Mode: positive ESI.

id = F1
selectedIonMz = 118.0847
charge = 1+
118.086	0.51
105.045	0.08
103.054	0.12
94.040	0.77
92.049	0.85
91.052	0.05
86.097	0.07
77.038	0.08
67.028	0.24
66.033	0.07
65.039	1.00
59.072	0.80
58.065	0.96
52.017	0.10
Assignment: Tentative composition C5H12NO2+. It comes off at 13.0 min.
Peak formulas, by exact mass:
118.086 C5H12NO2+ (precursor)
66.033 C4H4N+ loss of CH8O2
65.039 C5H5+ loss of 2 H2O + NH3
58.065 C3H8N+ loss of C2H4O2

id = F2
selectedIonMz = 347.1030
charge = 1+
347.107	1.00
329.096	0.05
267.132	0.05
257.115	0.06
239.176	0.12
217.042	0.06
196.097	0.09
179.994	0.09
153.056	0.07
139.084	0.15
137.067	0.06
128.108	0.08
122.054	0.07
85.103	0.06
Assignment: Precursor loses H2O to 329.096. Formula: undetermined. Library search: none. It comes off at 13.0 min.

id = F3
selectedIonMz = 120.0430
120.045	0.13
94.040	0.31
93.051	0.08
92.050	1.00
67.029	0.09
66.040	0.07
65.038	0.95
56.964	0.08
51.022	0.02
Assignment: [M+H-H2O]+ of C7H7NO2; best candidate, uncertain: 2-Aminobenzoic acid, Nc1ccccc1C(=O)O. Another ion of the same compound would help confirm this. It comes off at 13.1 min.
Peak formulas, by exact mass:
120.045 C7H6NO+ (precursor)
92.050 C6H6N+ loss of CO
65.038 C5H5+ loss of C2HNO

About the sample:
Species: Streptomyces sp.
Study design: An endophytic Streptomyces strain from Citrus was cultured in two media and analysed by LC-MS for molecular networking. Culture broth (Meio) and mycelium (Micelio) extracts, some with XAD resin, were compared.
Material: culture broth
Strain: CBMAI 2043
Medium: GYM
Dataset: Endophytic Streptomyces sp. CBMAI 2043
